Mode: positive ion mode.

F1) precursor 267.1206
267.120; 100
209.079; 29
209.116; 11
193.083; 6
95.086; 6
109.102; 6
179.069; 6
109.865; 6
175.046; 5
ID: Ion formula probably C12H20NaO5+. Confidence 0.69. Retention 7.7 min.
Peaks: 95.086: C7H11+ | 109.102: C8H13+ | 179.069: C8H12NaO3+ (loss of C4H8O2) | 193.083: C9H14NaO3+ (loss of C3H6O2) | 209.079: C9H14NaO4+ (loss of C3H6O) | 209.116: C12H17O3+ (loss of H3NaO2) | 267.120: C12H20NaO5+ precursor

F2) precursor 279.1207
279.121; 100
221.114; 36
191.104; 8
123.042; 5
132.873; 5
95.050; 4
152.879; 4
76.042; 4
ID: Ion formula probably C13H20NaO5+. Another ion of the same compound would help confirm this. Confidence 0.69. Retention 8.3 min.
Peaks: 95.050: C6H7O+ | 123.042: C5H8NaO2+ | 191.104: C10H16NaO2+ (loss of C3H4O3) | 221.114: C11H18NaO3+ (loss of C2H2O2) | 279.121: C13H20NaO5+ precursor

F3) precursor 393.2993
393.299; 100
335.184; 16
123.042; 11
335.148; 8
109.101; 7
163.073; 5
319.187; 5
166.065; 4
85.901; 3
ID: Ion formula probably C22H42NaO4+. Another ion of the same compound would help confirm this. Retention 8.3 min.

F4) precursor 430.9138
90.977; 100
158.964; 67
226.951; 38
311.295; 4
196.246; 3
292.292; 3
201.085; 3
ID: Probably not a sample metabolite as such: salt cluster ion, C6H6O12Na7+. Confidence 0.84. Retention 8.3 min.

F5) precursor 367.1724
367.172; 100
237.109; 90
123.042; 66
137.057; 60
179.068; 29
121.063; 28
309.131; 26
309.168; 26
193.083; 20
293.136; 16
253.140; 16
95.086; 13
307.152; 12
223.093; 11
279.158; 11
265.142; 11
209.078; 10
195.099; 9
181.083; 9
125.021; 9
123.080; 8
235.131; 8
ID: Ion C17H28NaO7+, likely [M+Na]+ of C17H28O7; structure open. Confidence 0.82. Retention 8.3 min.
Peaks: 95.086: C7H11+ | 121.063: C6H10NaO+ | 123.042: C5H8NaO2+ | 123.080: C8H11O+ | 125.021: C4H6NaO3+ | 137.057: C6H10NaO2+ | 179.068: C8H12NaO3+ | 181.083: C8H14NaO3+ | 193.083: C9H14NaO3+ | 195.099: C9H16NaO3+ | 209.078: C9H14NaO4+ | 223.093: C10H16NaO4+ | 235.131: C12H20NaO3+ | 237.109: C11H18NaO4+ | 253.140: C12H22NaO4+ | 293.136: C14H22NaO5+ (loss of C3H6O2) | 307.152: C15H24NaO5+ (loss of C2H4O2) | 309.131: C14H22NaO6+ (loss of C3H6O) | 367.172: C17H28NaO7+ precursor

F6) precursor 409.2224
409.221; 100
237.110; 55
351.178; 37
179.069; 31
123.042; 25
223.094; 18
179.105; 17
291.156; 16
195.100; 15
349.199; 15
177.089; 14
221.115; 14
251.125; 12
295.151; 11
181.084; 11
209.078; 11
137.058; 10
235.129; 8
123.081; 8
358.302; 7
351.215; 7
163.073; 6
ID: Ion formula probably C20H34NaO7+. This scan alone may not settle the call. Confidence 0.78. Retention 8.4 min.
Peaks: 123.042: C5H8NaO2+ | 123.081: C8H11O+ | 137.058: C6H10NaO2+ | 163.073: C8H12NaO2+ | 177.089: C9H14NaO2+ | 179.069: C8H12NaO3+ | 179.105: C9H16NaO2+ | 181.084: C8H14NaO3+ | 195.100: C9H16NaO3+ | 209.078: C9H14NaO4+ | 221.115: C11H18NaO3+ | 223.094: C10H16NaO4+ | 235.129: C12H20NaO3+ | 237.110: C11H18NaO4+ | 251.125: C12H20NaO4+ | 291.156: C15H24NaO4+ | 295.151: C14H24NaO5+ | 349.199: C18H30NaO5+ (loss of C2H4O2) | 409.221: C20H34NaO7+ precursor

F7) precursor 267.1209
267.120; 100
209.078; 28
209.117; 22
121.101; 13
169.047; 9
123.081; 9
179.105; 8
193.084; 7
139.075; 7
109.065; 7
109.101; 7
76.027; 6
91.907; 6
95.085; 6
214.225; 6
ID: Ion formula probably C12H20NaO5+. The call may need more than this one scan. Confidence 0.66. Retention 8.6 min.
Peaks: 95.085: C7H11+ | 109.065: C7H9O+ | 109.101: C8H13+ | 121.101: C9H13+ | 123.081: C8H11O+ | 139.075: C8H11O2+ | 169.047: C6H10NaO4+ (loss of C6H10O) | 179.105: C9H16NaO2+ (loss of C3H4O3) | 193.084: C9H14NaO3+ (loss of C3H6O2) | 209.078: C9H14NaO4+ (loss of C3H6O) | 209.117: C12H17O3+ (loss of H3NaO2) | 267.120: C12H20NaO5+ precursor

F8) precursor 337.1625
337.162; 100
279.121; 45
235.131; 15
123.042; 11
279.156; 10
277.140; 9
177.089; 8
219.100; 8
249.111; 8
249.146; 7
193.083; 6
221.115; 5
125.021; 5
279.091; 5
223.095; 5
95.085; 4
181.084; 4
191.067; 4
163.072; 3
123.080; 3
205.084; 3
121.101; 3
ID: Ion C16H26NaO6+, likely [M+Na]+ of C16H26O6; structure open. Confidence 0.83. Retention 8.6 min.
Peaks: 95.085: C7H11+ | 121.101: C9H13+ | 123.042: C5H8NaO2+ | 123.080: C8H11O+ | 125.021: C4H6NaO3+ | 163.072: C8H12NaO2+ | 177.089: C9H14NaO2+ | 181.084: C8H14NaO3+ | 191.067: C9H12NaO3+ | 193.083: C9H14NaO3+ | 205.084: C10H14NaO3+ | 219.100: C11H16NaO3+ | 221.115: C11H18NaO3+ | 223.095: C10H16NaO4+ | 235.131: C12H20NaO3+ | 249.146: C13H22NaO3+ (loss of C3H4O3) | 277.140: C14H22NaO4+ (loss of C2H4O2) | 279.121: C13H20NaO5+ (loss of C3H6O) | 279.156: C14H24NaO4+ (loss of C2H2O2) | 337.162: C16H26NaO6+ precursor

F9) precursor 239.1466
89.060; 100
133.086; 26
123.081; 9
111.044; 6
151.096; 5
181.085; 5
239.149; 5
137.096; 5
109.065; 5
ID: Unknown. Retention 8.6 min.

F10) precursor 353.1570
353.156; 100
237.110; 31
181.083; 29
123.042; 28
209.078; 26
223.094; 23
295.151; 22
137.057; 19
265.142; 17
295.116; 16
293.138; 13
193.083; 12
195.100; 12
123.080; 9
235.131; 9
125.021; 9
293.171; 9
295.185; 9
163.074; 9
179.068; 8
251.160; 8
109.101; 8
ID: Ion formula probably C16H26NaO7+. Confidence 0.57. Retention 8.6 min.
Peaks: 109.101: C8H13+ | 123.042: C5H8NaO2+ | 123.080: C8H11O+ | 125.021: C4H6NaO3+ | 137.057: C6H10NaO2+ | 163.074: C8H12NaO2+ | 179.068: C8H12NaO3+ | 181.083: C8H14NaO3+ | 193.083: C9H14NaO3+ | 195.100: C9H16NaO3+ | 209.078: C9H14NaO4+ | 223.094: C10H16NaO4+ | 235.131: C12H20NaO3+ | 237.110: C11H18NaO4+ | 295.151: C14H24NaO5+ (loss of C2H2O2) | 353.156: C16H26NaO7+ precursor

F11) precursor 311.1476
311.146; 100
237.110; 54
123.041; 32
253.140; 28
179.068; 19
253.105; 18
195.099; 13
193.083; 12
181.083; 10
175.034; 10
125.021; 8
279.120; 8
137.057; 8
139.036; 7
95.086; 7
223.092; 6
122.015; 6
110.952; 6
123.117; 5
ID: Ion C14H24NaO6+, likely [M+Na]+ of C14H24O6; structure open. Confidence 0.83. Retention 8.7 min.
Peaks: 95.086: C7H11+ | 123.041: C5H8NaO2+ | 123.117: C9H15+ | 125.021: C4H6NaO3+ | 137.057: C6H10NaO2+ | 139.036: C5H8NaO3+ | 179.068: C8H12NaO3+ | 181.083: C8H14NaO3+ | 193.083: C9H14NaO3+ | 195.099: C9H16NaO3+ | 237.110: C11H18NaO4+ (loss of C3H6O2) | 253.105: C11H18NaO5+ (loss of C3H6O) | 253.140: C12H22NaO4+ (loss of C2H2O2) | 279.120: C13H20NaO5+ (loss of CH4O) | 311.146: C14H24NaO6+ precursor

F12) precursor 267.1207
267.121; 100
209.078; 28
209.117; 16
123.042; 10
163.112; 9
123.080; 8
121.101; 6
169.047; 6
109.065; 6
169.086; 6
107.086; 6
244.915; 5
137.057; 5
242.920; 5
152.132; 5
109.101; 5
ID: Ion formula probably C12H20NaO5+. Confidence 0.83. Retention 9.0 min.
Peaks: 107.086: C8H11+ | 109.065: C7H9O+ | 109.101: C8H13+ | 121.101: C9H13+ | 123.042: C5H8NaO2+ | 123.080: C8H11O+ | 137.057: C6H10NaO2+ | 163.112: C11H15O+ | 169.047: C6H10NaO4+ (loss of C6H10O) | 169.086: C9H13O3+ (loss of C3H7NaO2) | 209.078: C9H14NaO4+ (loss of C3H6O) | 209.117: C12H17O3+ (loss of H3NaO2) | 267.121: C12H20NaO5+ precursor

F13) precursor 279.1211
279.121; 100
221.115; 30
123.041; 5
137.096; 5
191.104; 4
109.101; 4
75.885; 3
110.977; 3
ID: Ion formula probably C13H20NaO5+. Confidence 0.52. Retention 9.1 min.
Peaks: 109.101: C8H13+ | 123.041: C5H8NaO2+ | 137.096: C9H13O+ | 191.104: C10H16NaO2+ (loss of C3H4O3) | 221.115: C11H18NaO3+ (loss of C2H2O2) | 279.121: C13H20NaO5+ precursor

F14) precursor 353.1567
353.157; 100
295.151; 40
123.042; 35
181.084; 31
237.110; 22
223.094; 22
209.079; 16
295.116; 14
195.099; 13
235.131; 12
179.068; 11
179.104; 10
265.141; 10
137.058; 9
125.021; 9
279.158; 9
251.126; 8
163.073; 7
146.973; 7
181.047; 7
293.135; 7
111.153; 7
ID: Ion formula probably C16H26NaO7+. Confidence 0.57. Retention 9.4 min.
Peaks: 123.042: C5H8NaO2+ | 125.021: C4H6NaO3+ | 137.058: C6H10NaO2+ | 163.073: C8H12NaO2+ | 179.068: C8H12NaO3+ | 179.104: C9H16NaO2+ | 181.047: C7H10NaO4+ | 181.084: C8H14NaO3+ | 195.099: C9H16NaO3+ | 209.079: C9H14NaO4+ | 223.094: C10H16NaO4+ | 235.131: C12H20NaO3+ | 237.110: C11H18NaO4+ | 251.126: C12H20NaO4+ | 265.141: C13H22NaO4+ (loss of C3H4O3) | 293.135: C14H22NaO5+ (loss of C2H4O2) | 295.116: C13H20NaO6+ (loss of C3H6O) | 295.151: C14H24NaO5+ (loss of C2H2O2) | 353.157: C16H26NaO7+ precursor

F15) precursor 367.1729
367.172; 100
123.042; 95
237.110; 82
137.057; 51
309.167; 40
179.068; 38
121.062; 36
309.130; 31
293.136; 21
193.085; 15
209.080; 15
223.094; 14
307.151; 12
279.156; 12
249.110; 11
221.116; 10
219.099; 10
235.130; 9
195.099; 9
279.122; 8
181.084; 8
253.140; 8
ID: Ion C17H28NaO7+, likely [M+Na]+ of C17H28O7; structure open. Confidence 0.83. Retention 9.4 min.
Peaks: 121.062: C6H10NaO+ | 123.042: C5H8NaO2+ | 137.057: C6H10NaO2+ | 179.068: C8H12NaO3+ | 181.084: C8H14NaO3+ | 193.085: C11H13O3+ | 195.099: C9H16NaO3+ | 219.099: C11H16NaO3+ | 221.116: C11H18NaO3+ | 223.094: C10H16NaO4+ | 235.130: C12H20NaO3+ | 237.110: C11H18NaO4+ | 249.110: C12H18NaO4+ | 253.140: C12H22NaO4+ | 279.156: C14H24NaO4+ (loss of C3H4O3) | 293.136: C14H22NaO5+ (loss of C3H6O2) | 307.151: C15H24NaO5+ (loss of C2H4O2) | 309.130: C14H22NaO6+ (loss of C3H6O) | 309.167: C15H26NaO5+ (loss of C2H2O2) | 367.172: C17H28NaO7+ precursor

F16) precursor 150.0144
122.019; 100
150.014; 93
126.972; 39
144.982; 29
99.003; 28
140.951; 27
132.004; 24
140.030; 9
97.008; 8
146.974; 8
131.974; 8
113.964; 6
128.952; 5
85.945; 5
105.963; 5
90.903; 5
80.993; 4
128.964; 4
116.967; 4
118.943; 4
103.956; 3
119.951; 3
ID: Neutral losses: H2O to 132.004, CO to 122.019. Retention 9.9 min.

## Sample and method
Instrument: Q Exactive
Run type: blank
Data set: Homechem LCMS data
Tags: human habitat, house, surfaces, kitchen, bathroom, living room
